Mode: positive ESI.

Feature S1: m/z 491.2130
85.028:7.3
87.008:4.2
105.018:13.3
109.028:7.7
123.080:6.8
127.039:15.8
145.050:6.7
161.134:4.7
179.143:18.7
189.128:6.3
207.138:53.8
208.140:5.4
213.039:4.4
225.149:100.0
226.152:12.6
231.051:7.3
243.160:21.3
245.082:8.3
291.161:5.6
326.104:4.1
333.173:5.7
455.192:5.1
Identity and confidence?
Likely formula C22H34O12 ([M+H]+, ion C22H35O12+). Confidence 0.87. Observed at 158 s.
Peaks: 455.192 C22H31O10+ (loss of 2 H2O); 245.082 C14H13O4+; 243.160 C13H23O4+; 231.051 C9H11O7+; 225.149 C13H21O3+; 213.039 C9H9O6+; 207.138 C13H19O2+; 189.128 C13H17O+; 179.143 C12H19O+; 145.050 C6H9O4+; 127.039 C6H7O3+; 123.080 C8H11O+; 109.028 C6H5O2+; 105.018 C3H5O4+; 87.008 C3H3O3+; 85.028 C4H5O2+

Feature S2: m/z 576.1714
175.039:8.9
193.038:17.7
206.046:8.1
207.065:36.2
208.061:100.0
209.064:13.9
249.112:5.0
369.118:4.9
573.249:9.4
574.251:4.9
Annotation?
Ion formula probably C27H30NO13+. Confidence 0.60. Observed at 160 s.
Peaks: 369.118 C17H21O9+; 249.112 C14H17O4+; 208.061 C10H10NO4+; 207.065 C11H11O4+; 206.046 C10H8NO4+; 193.038 C9H7NO4+•; 175.039 C10H7O3+

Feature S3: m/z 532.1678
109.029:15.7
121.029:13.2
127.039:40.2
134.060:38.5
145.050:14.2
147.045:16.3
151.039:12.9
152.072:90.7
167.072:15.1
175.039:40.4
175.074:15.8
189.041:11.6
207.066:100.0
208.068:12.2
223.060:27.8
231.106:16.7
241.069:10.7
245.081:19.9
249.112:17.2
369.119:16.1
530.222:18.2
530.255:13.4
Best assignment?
Ion formula probably C22H30NO14+. Confidence 0.81. Observed at 160 s.
Peaks: 369.119 C17H21O9+; 249.112 C14H17O4+; 245.081 C14H13O4+; 223.060 C11H11O5+; 207.066 C11H11O4+; 175.039 C10H7O3+; 152.072 C8H10NO2+; 151.039 C8H7O3+; 147.045 C9H7O2+; 145.050 C6H9O4+; 134.060 C8H8NO+; 127.039 C6H7O3+; 121.029 C7H5O2+; 109.029 C6H5O2+

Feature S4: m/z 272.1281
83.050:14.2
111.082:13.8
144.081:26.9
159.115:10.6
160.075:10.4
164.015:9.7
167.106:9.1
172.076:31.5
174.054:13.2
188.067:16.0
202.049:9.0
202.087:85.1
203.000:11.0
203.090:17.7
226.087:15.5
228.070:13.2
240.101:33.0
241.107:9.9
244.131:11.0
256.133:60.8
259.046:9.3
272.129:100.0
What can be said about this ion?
The ion is C16H18NO3+. Observed at 174 s.

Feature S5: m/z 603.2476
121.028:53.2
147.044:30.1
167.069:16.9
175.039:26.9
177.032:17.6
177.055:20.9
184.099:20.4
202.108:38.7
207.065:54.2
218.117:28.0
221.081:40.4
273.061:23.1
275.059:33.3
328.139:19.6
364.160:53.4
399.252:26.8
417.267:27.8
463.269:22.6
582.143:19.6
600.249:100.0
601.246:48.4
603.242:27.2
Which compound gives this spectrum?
No confident match or formula. Observed at 174 s.

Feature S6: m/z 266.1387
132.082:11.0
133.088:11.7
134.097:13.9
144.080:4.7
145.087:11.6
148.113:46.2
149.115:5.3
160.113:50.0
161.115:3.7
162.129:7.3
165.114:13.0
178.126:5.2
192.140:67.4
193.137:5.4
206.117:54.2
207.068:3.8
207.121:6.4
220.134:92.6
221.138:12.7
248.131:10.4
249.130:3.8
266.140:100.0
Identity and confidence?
The ion is C14H20NO4+. A better scan would help confirm this. Confidence 0.98. Observed at 174 s.
Peaks: 266.140 C14H20NO4+ (precursor); 220.134 C13H18NO2+ (loss of CH2O2); 206.117 C12H16NO2+ (loss of C2H4O2); 165.114 C10H15NO+•; 148.113 C10H14N+; 134.097 C9H12N+

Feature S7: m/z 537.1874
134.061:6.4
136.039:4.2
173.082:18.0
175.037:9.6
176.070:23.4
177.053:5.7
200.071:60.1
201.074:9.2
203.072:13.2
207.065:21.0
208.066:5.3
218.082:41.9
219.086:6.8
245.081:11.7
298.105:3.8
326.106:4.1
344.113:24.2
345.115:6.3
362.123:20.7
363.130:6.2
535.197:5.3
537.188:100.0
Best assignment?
Fragments with one fitting formula: 173.082 C9H9N4+, 136.039 C7H6NO2+. Observed at 181 s.

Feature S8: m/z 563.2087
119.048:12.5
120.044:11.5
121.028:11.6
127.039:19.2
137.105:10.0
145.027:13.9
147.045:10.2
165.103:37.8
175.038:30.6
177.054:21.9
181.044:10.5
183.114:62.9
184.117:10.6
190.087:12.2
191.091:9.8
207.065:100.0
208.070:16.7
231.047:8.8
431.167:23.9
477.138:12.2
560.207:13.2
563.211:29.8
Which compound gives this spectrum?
Mass differences fit C5H8O4 to 431.167. Fragments with one fitting formula: 165.103 C9H13N2O+, 127.039 C6H7O3+. Observed at 181 s.

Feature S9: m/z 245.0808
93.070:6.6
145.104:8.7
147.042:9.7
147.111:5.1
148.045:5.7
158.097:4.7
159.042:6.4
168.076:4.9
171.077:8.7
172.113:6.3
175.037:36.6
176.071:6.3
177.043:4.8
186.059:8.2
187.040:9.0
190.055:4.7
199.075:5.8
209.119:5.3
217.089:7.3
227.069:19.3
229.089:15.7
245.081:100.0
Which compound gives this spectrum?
The ion is C14H13O4+. Possibly formed in the source. Observed at 183 s.

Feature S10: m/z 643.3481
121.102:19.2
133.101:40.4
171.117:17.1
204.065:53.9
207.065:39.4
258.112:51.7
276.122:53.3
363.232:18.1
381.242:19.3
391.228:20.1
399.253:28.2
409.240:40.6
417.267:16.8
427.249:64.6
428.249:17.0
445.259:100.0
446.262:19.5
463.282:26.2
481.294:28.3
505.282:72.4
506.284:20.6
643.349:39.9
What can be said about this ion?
Ion formula probably C36H51O10+. Confidence 0.60. Observed at 185 s.
Peaks: 643.349 C36H51O10+ (precursor); 505.282 C28H41O8+; 481.294 C30H41O5+; 445.259 C26H37O6+; 427.249 C26H35O5+; 399.253 C25H35O4+; 391.228 C26H31O3+; 381.242 C25H33O3+; 363.232 C25H31O2+; 207.065 C11H11O4+; 171.117 C13H15+; 133.101 C10H13+; 121.102 C9H13+

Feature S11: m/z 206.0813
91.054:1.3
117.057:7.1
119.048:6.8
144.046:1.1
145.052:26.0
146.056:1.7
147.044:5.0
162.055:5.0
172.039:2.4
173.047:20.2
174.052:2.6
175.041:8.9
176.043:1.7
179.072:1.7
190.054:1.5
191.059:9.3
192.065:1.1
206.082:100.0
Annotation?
Likely formula C11H11NO3 ([M+H]+, ion C11H12NO3+). A better scan would help confirm this. Confidence 0.77. Observed at 189 s.
Peaks: 206.082 C11H12NO3+ (precursor); 173.047 C10H7NO2+•; 172.039 C10H6NO2+ (loss of CH6O); 162.055 C9H8NO2+ (loss of C2H4O); 147.044 C9H7O2+ (loss of C2H5NO); 145.052 C9H7NO+•; 119.048 C8H7O+ (loss of C3H5NO2); 117.057 C8H7N+•; 91.054 C7H7+

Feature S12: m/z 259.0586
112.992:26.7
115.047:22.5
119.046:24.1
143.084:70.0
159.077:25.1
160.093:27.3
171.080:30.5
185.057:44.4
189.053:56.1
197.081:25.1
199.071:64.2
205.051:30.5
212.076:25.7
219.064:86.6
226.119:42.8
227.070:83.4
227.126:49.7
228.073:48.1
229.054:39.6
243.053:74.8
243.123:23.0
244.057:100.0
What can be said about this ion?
Ion formula probably C12H12NaO5+. Another ion of the same compound would help confirm this. Observed at 196 s.

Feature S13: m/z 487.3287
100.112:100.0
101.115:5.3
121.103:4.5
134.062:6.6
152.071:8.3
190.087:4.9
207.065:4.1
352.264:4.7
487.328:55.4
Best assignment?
Fragments with one fitting formula: 152.071 C8H10NO2+, 100.112 C6H14N+. Observed at 197 s.

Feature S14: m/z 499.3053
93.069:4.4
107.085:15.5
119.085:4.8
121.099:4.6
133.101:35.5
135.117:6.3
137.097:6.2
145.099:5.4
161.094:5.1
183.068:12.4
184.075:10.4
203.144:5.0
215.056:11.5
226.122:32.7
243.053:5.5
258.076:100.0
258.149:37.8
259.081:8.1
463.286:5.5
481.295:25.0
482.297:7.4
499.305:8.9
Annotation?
Mass differences fit H2O to 481.295. Fragments with one fitting formula: 137.097 C9H13O+, 135.117 C10H15+, 133.101 C10H13+, 107.085 C8H11+. Candidate ion formulas, none certain: C29H40N4NaO2+ (89% of fragment height). Observed at 229 s.

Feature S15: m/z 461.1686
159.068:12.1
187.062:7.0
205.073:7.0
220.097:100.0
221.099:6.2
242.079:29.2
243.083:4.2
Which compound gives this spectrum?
No confident match or formula. Observed at 229 s.

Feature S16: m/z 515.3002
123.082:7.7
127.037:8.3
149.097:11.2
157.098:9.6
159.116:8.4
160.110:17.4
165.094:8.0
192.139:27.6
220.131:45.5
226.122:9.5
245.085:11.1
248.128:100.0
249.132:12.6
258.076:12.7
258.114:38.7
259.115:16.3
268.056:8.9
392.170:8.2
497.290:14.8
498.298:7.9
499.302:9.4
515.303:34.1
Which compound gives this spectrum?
Mass differences fit H2O to 497.290. Observed at 231 s.

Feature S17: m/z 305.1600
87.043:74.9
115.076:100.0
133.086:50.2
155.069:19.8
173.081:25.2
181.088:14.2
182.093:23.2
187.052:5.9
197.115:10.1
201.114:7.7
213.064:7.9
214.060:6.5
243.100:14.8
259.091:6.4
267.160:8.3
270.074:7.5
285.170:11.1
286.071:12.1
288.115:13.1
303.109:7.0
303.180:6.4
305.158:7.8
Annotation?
Ion formula probably C14H25O7+. Confidence 0.82. Observed at 233 s.
Peaks: 305.158 C14H25O7+ (precursor); 182.093 C10H14O3+•; 173.081 C8H13O4+; 133.086 C6H13O3+; 115.076 C6H11O2+; 87.043 C4H7O2+

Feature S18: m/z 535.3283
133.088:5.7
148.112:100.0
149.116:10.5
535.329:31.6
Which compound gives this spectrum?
Tentatively Sanjoinine A, CC(C)CC1N=C(O)C(NC(=O)C(Cc2ccccc2)N(C)C)C(C(C)C)Oc2ccc(cc2)C=CN=C1O or a related isomer (C31H42N4O4, [M+H]+). Confidence 0.54. Observed at 237 s.
Ranked candidates for C31H42N4O4 [M+H]+: Sanjoinine A, CC(C)CC1N=C(O)C(NC(=O)C(Cc2ccccc2)N(C)C)C(C(C)C)Oc2ccc(cc2)C=CN=C1O: 20%; Sanjoinine Ah1, CCC(C)C1NC(=O)C(NC(=O)C(Cc2ccccc2)N(C)C)C(C(C)C)Oc2ccc(cc2)C=CNC1=O: 5%; something else: 75%
Peaks: 535.329 C31H43N4O4+ (precursor); 148.112 C10H14N+

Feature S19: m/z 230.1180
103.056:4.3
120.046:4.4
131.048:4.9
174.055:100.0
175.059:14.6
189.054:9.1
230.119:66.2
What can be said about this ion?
Likely formula C14H15NO2 ([M+H]+, ion C14H16NO2+). Confidence 0.81. Observed at 240 s.
Peaks: 230.119 C14H16NO2+ (precursor); 174.055 C10H8NO2+ (loss of C4H8); 131.048 C9H7O+ (loss of C5H9NO)

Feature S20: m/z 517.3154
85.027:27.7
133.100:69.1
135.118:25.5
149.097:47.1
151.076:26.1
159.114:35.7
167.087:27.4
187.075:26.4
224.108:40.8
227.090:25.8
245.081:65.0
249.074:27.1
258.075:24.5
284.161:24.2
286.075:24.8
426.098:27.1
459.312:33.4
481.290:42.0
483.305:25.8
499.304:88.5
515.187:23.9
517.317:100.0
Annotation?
Mass differences fit H2O to 499.304. Observed at 243 s.

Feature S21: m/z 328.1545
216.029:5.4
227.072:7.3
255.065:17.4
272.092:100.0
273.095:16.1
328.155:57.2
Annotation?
Likely formula C19H21NO4 ([M+H]+, ion C19H22NO4+). A better scan would help confirm this. Confidence 0.76. Observed at 244 s.
Peaks: 328.155 C19H22NO4+ (precursor); 272.092 C15H14NO4+ (loss of C4H8); 255.065 C15H11O4+ (loss of C4H11N); 216.029 C11H6NO4+

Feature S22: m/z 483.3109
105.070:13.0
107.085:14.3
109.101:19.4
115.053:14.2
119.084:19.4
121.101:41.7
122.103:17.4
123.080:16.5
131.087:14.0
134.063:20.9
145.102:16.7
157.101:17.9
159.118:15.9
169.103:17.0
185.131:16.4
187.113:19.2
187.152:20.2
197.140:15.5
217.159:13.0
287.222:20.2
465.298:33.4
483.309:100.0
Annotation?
Ion formula probably C30H43O5+. Possibly formed in the source. Observed at 247 s.

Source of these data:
Source: Citrus sinensis
Mass spectrometer: maXis 4G
Study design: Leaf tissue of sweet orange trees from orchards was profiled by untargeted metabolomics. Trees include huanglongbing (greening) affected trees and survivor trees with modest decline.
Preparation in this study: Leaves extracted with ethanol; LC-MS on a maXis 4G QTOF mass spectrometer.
Extract: ethanol
Method: maXis 4G LC-MS
Material: leaf
Data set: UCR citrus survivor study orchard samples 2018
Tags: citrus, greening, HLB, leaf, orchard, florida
